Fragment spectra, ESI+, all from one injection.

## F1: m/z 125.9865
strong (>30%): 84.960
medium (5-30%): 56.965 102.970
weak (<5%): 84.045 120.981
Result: Probably not a sample metabolite as such: calcium adduct ion, CaC3H4NO2+. Retention time: 5.3 min.

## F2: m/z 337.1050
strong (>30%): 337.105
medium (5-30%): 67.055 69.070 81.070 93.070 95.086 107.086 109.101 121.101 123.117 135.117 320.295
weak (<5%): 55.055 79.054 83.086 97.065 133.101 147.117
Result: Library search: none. No confident formula. By mass alone: 147.117 C11H15+, 135.117 C10H15+, 133.101 C10H13+, 123.117 C9H15+, 109.101 C8H13+, 107.086 C8H11+, 97.065 C6H9O+, 95.086 C7H11+, 93.070 C7H9+, 83.086 C6H11+, 81.070 C6H9+, 79.054 C6H7+, 69.070 C5H9+, 67.055 C5H7+, 55.055 C4H7+. Retention time: 5.0 min.

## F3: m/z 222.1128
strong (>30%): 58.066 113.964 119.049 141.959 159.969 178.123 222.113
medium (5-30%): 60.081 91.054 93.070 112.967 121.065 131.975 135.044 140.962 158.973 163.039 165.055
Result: Best ion formula, uncertain: C12H16NO3+. Retention time: 5.1 min.
Peaks:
58.066 C3H8N+
60.081 C3H10N+
91.054 C7H7+
93.070 C7H9+
119.049 C8H7O+
121.065 C8H9O+
135.044 C8H7O2+
163.039 C9H7O3+
165.055 C9H9O3+
178.123 C11H16NO+
222.113 C12H16NO3+ (precursor)

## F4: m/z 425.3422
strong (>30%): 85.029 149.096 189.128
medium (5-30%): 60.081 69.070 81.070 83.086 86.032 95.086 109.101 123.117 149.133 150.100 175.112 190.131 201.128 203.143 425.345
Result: Tentatively alpha-Tocotrienol, CC(C)=CCCC(C)=CCCC(C)=CCCC1(C)CCc2c(C)c(O)c(C)c(C)c2O1 or a related isomer (C29H44O2, [M+H]+). Retention time: 5.3 min.
Candidates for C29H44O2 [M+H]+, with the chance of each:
alpha-Tocotrienol, CC(C)=CCCC(C)=CCCC(C)=CCCC1(C)CCc2c(C)c(O)c(C)c(C)c2O1 0.28
CC(=CCCC(C)=CCCC(C)=CCCC1(C)CCc2c(C)cc(C)c(C)c2O1)CO (in silico) 0.10
none of these 0.62
Peaks:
69.070 C5H9+
81.070 C6H9+
83.086 C6H11+
85.029 C4H5O2+
95.086 C7H11+
109.101 C8H13+
123.117 C9H15+
149.096 C10H13O+
149.133 C11H17+
175.112 C12H15O+
189.128 C13H17O+
201.128 C14H17O+
203.143 C14H19O+
425.345 C29H45O2+ (precursor)

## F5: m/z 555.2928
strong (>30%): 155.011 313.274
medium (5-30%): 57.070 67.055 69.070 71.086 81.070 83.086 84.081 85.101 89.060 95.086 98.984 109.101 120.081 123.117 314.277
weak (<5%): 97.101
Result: Probably LPI 16:0, C25H49O12P, as [M+H-H2O]+. Retention time: 5.0 min.
Peaks:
57.070 C4H9+
67.055 C5H7+
69.070 C5H9+
71.086 C5H11+
81.070 C6H9+
83.086 C6H11+
85.101 C6H13+
89.060 C4H9O2+
95.086 C7H11+
97.101 C7H13+
98.984 H4O4P+
109.101 C8H13+
123.117 C9H15+
155.011 C3H8O5P+
313.274 C19H37O3+

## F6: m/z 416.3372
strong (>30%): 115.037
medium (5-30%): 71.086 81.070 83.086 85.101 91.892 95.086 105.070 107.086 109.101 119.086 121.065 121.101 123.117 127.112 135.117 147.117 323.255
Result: Best ion formula, uncertain: C23H46NO5+. Another ion of the same compound would help confirm this. Retention time: 5.2 min.
Peaks:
71.086 C5H11+
81.070 C6H9+
83.086 C6H11+
85.101 C6H13+
95.086 C7H11+
105.070 C8H9+
107.086 C8H11+
109.101 C8H13+
119.086 C9H11+
121.065 C8H9O+
123.117 C9H15+
127.112 C8H15O+
135.117 C10H15+
147.117 C11H15+

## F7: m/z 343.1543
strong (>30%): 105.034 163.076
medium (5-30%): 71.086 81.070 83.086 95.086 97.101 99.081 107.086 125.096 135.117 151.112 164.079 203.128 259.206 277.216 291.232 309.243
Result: Likely formula C20H22O5 ([M+H]+, ion C20H23O5+). A better scan would help confirm this. Retention time: 5.2 min.
Candidates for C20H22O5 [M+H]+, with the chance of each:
Di(propylene glycol) dibenzoate, CC(COCC(C)OC(=O)c1ccccc1)OC(=O)c1ccccc1 0.20
2-(2-benzoyloxypropoxy)propyl benzoate, CC(COC(=O)c1ccccc1)OCC(C)OC(=O)c1ccccc1 0.10
1-(1-benzoyloxypropoxy)propyl benzoate, CCC(OC(=O)c1ccccc1)OC(CC)OC(=O)c1ccccc1 0.09
3-(3-benzoyloxypropoxy)propyl benzoate, O=C(OCCCOCCCOC(=O)c1ccccc1)c1ccccc1 0.09
2-(1-benzoyloxypropan-2-yloxy)propyl benzoate, CC(COC(=O)c1ccccc1)OC(C)COC(=O)c1ccccc1 0.04
none of these 0.48
Peaks:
71.086 C5H11+
81.070 C6H9+
83.086 C6H11+
95.086 C7H11+
97.101 C7H13+
99.081 C6H11O+
105.034 C7H5O+
107.086 C8H11+
125.096 C8H13O+
135.117 C10H15+
151.112 C10H15O+
163.076 C10H11O2+

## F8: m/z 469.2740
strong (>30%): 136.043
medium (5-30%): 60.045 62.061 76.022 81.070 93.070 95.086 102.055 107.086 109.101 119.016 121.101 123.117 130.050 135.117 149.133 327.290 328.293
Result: Likely formula C24H40N2O5S ([M+H]+, ion C24H41N2O5S+). Retention time: 5.3 min.
Candidates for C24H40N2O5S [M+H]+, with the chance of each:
COC(=O)C(CSCC=C(C)CCC=C(C)CCC=C(C)C)NC(=O)C(CO)NC(C)=O (in silico) 0.17
none of these 0.83
Peaks:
60.045 C2H6NO+
62.061 C2H8NO+
76.022 C2H6NS+
81.070 C6H9+
93.070 C7H9+
95.086 C7H11+
102.055 C4H8NO2+
107.086 C8H11+
109.101 C8H13+
119.016 C4H7O2S+
123.117 C9H15+
130.050 C5H8NO3+
135.117 C10H15+
136.043 C4H10NO2S+
149.133 C11H17+
327.290 C20H39O3+

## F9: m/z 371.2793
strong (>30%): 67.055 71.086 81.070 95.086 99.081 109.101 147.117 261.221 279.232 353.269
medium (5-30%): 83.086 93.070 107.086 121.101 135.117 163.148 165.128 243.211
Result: Likely formula C21H38O5 ([M+H]+, ion C21H39O5+). Retention time: 5.2 min.
Peaks:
67.055 C5H7+
71.086 C5H11+
81.070 C6H9+
83.086 C6H11+
93.070 C7H9+
95.086 C7H11+
99.081 C6H11O+
107.086 C8H11+
109.101 C8H13+
135.117 C10H15+
147.117 C11H15+
163.148 C12H19+
165.128 C11H17O+
243.211 C18H27+
261.221 C18H29O+
279.232 C18H31O2+
353.269 C21H37O4+

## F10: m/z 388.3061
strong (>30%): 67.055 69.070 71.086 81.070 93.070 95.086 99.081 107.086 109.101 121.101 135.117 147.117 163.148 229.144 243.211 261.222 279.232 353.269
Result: Likely formula C21H38O5 ([M+NH4]+, ion C21H42NO5+). Retention time: 5.3 min.
Peaks:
67.055 C5H7+
69.070 C5H9+
71.086 C5H11+
81.070 C6H9+
93.070 C7H9+
95.086 C7H11+
99.081 C6H11O+
107.086 C8H11+
109.101 C8H13+
135.117 C10H15+
147.117 C11H15+
163.148 C12H19+
229.144 C12H21O4+
243.211 C18H27+
261.222 C18H29O+
279.232 C18H31O2+
353.269 C21H37O4+

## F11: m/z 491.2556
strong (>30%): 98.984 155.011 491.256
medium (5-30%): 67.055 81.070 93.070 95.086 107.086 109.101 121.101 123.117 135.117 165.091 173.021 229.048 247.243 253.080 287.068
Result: Likely formula C24H40N2O5S ([M+Na]+, ion C24H40N2NaO5S+). Another ion of the same compound would help confirm this. Retention time: 5.3 min.
Peaks:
67.055 C5H7+
81.070 C6H9+
93.070 C7H9+
95.086 C7H11+
107.086 C8H11+
109.101 C8H13+
123.117 C9H15+
135.117 C10H15+
165.091 C10H13O2+
173.021 C8H6NaO3+
229.048 C11H10NaO4+
247.243 C18H31+
287.068 C9H16N2NaO5S+
491.256 C24H40N2NaO5S+ (precursor)

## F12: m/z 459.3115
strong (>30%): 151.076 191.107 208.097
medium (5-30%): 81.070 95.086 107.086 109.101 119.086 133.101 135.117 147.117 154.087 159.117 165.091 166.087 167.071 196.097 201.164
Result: Best ion formula, uncertain: C28H43O5+. A better scan would help confirm this. Retention time: 5.3 min.
Peaks:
81.070 C6H9+
95.086 C7H11+
107.086 C8H11+
109.101 C8H13+
119.086 C9H11+
133.101 C10H13+
135.117 C10H15+
147.117 C11H15+
151.076 C9H11O2+
159.117 C12H15+
165.091 C10H13O2+
167.071 C9H11O3+
191.107 C12H15O2+
201.164 C15H21+

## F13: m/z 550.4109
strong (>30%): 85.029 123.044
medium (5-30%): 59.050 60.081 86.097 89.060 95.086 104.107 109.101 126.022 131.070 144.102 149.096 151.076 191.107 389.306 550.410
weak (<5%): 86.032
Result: Likely formula C32H55NO6 ([M+H]+, ion C32H56NO6+). A better scan would help confirm this. Retention time: 5.1 min.
Candidates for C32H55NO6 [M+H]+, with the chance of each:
C[N+](C)(C)CC(CC(=O)[O-])OC(=O)CCCCCCCCCCCCCCCCCCc1cc(O)cc(O)c1 (in silico) 0.20
none of these 0.80
Peaks:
59.050 C3H7O+
60.081 C3H10N+
85.029 C4H5O2+
86.097 C5H12N+
95.086 C7H11+
104.107 C5H14NO+
109.101 C8H13+
123.044 C7H7O2+
131.070 C6H11O3+
144.102 C7H14NO2+
149.096 C10H13O+
151.076 C9H11O2+
191.107 C12H15O2+
389.306 C25H41O3+
550.410 C32H56NO6+ (precursor)

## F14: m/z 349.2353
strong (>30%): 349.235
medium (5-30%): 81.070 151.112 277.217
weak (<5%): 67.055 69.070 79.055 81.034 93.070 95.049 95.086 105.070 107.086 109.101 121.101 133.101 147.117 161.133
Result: Likely formula C19H34O4 ([M+Na]+, ion C19H34NaO4+). Another ion of the same compound would help confirm this. Retention time: 5.1 min.
Peaks:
67.055 C5H7+
69.070 C5H9+
79.055 C6H7+
81.034 C5H5O+
81.070 C6H9+
93.070 C7H9+
95.049 C6H7O+
95.086 C7H11+
105.070 C8H9+
107.086 C8H11+
109.101 C8H13+
133.101 C10H13+
147.117 C11H15+
151.112 C10H15O+
161.133 C12H17+
277.217 C18H29O2+
349.235 C19H34NaO4+ (precursor)

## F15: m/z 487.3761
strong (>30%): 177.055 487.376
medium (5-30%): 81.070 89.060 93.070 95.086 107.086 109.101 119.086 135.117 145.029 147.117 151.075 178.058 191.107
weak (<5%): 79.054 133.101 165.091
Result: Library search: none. Tentative formulas, best first: C29H52NaO4+ (score 0.13, explains 89%). By mass alone: 165.091 C10H13O2+, 147.117 C11H15+, 135.117 C10H15+, 133.101 C10H13+, 119.086 C9H11+, 109.101 C8H13+, 107.086 C8H11+, 95.086 C7H11+, 93.070 C7H9+, 89.060 C4H9O2+, 81.070 C6H9+, 79.054 C6H7+. Retention time: 5.1 min.

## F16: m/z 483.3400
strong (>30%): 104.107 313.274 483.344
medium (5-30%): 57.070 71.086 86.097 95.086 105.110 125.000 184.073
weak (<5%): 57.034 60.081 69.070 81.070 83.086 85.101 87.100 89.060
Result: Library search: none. No confident formula. By mass alone: 104.107 C5H14NO+, 95.086 C7H11+, 86.097 C5H12N+, 71.086 C5H11+, 57.070 C4H9+. Retention time: 5.2 min.

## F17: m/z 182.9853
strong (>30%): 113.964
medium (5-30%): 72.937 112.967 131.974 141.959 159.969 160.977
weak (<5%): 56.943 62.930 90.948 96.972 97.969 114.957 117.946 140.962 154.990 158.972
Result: Reads as inorganic or metal-containing ion. Retention time: 5.0 min.

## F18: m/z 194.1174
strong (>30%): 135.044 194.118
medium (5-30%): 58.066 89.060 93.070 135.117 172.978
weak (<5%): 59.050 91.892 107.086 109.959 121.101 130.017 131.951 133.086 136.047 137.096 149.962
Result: Best ion formula, uncertain: C11H16NO2+. Retention time: 5.1 min.
Candidates, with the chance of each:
(3-carboxyphenyl)methyl-trimethylazanium, C[N+](C)(C)Cc1cccc(C(=O)O)c1 as [M]+ 0.30
(4-carboxyphenyl)methyl-trimethylazanium, C[N+](C)(C)Cc1ccc(C(=O)O)cc1 as [M]+ 0.17
1,3-Benzodioxolylbutanamine, CCC(N)Cc1ccc2c(c1)OCO2 as [M+H]+ 0.07
none of these 0.46
Peaks:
58.066 C3H8N+
59.050 C3H7O+
93.070 C7H9+
107.086 C8H11+
135.044 C8H7O2+
135.117 C10H15+
137.096 C9H13O+
194.118 C11H16NO2+ (precursor)

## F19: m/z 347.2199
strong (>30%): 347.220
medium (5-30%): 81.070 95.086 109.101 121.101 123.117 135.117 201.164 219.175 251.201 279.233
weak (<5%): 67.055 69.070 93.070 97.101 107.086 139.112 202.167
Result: Best ion formula, uncertain: C19H32NaO4+. Retention time: 5.3 min.
Peaks:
67.055 C5H7+
69.070 C5H9+
81.070 C6H9+
93.070 C7H9+
95.086 C7H11+
97.101 C7H13+
107.086 C8H11+
109.101 C8H13+
123.117 C9H15+
135.117 C10H15+
139.112 C9H15O+
201.164 C15H21+
219.175 C15H23O+
251.201 C16H27O2+
279.233 C18H31O2+
347.220 C19H32NaO4+ (precursor)

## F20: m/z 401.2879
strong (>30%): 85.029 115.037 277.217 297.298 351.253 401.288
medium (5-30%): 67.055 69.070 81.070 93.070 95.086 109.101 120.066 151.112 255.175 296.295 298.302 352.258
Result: Best ion formula, uncertain: C20H42NaO6+. Retention time: 5.0 min.
Peaks:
67.055 C5H7+
69.070 C5H9+
81.070 C6H9+
85.029 C4H5O2+
93.070 C7H9+
95.086 C7H11+
109.101 C8H13+
115.037 C3H8NaO3+
151.112 C10H15O+
277.217 C18H29O2+
401.288 C20H42NaO6+ (precursor)

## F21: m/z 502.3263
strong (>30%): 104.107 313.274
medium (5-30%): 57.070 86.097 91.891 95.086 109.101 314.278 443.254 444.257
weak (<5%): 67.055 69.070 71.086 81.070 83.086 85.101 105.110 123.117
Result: Likely formula C24H50NO6P ([M+Na]+, ion C24H50NNaO6P+). Retention time: 5.2 min.
Peaks:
57.070 C4H9+
69.070 C5H9+
71.086 C5H11+
85.101 C6H13+
86.097 C5H12N+
95.086 C7H11+
104.107 C5H14NO+
109.101 C8H13+
313.274 C19H37O3+
443.254 C21H41NaO6P+

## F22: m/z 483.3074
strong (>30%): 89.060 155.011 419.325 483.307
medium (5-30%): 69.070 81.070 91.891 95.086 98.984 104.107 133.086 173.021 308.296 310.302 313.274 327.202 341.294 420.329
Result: Best ion formula, uncertain: C28H44NaO5+. A better scan would help confirm this. Retention time: 5.1 min.
Peaks:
69.070 C5H9+
81.070 C6H9+
95.086 C7H11+
173.021 C8H6NaO3+
313.274 C19H37O3+
483.307 C28H44NaO5+ (precursor)

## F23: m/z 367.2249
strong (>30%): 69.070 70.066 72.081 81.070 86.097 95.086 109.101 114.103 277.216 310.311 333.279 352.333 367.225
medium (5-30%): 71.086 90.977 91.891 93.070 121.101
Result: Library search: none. No confident formula. By mass alone: 114.103 C5H12N3+, 109.101 C8H13+, 95.086 C7H11+, 93.070 C7H9+, 86.097 C5H12N+, 81.070 C6H9+, 72.081 C4H10N+, 71.086 C5H11+, 70.066 C4H8N+, 69.070 C5H9+. Retention time: 5.2 min.

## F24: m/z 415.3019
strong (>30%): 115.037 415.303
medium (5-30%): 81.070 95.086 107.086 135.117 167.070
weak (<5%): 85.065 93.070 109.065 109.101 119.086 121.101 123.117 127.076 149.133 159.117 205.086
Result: Likely formula C21H44O6 ([M+Na]+, ion C21H44NaO6+). A better scan would help confirm this. Retention time: 5.3 min.
Peaks:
81.070 C6H9+
85.065 C5H9O+
93.070 C7H9+
95.086 C7H11+
107.086 C8H11+
109.065 C7H9O+
109.101 C8H13+
115.037 C3H8NaO3+
119.086 C9H11+
123.117 C9H15+
127.076 C7H11O2+
135.117 C10H15+
149.133 C11H17+
159.117 C12H15+
415.303 C21H44NaO6+ (precursor)

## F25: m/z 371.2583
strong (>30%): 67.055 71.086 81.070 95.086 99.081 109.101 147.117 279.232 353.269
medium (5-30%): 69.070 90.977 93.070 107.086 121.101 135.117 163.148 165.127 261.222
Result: Best ion formula, uncertain: C24H35O3+. Retention time: 5.2 min.
Peaks:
67.055 C5H7+
69.070 C5H9+
71.086 C5H11+
81.070 C6H9+
93.070 C7H9+
95.086 C7H11+
99.081 C6H11O+
107.086 C8H11+
109.101 C8H13+
135.117 C10H15+
147.117 C11H15+
163.148 C12H19+
165.127 C11H17O+
261.222 C18H29O+
279.232 C18H31O2+

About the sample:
Organism: Mus musculus
Mass spectrometer: Q Exactive
Preparation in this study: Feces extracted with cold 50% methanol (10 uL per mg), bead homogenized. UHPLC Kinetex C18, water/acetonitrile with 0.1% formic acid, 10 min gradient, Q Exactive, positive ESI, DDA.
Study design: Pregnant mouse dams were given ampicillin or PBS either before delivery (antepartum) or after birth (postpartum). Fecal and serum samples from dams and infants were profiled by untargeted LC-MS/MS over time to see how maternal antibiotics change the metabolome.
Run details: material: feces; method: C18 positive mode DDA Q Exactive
Data set: Maternal Infant Mouse Antibiotics
MassIVE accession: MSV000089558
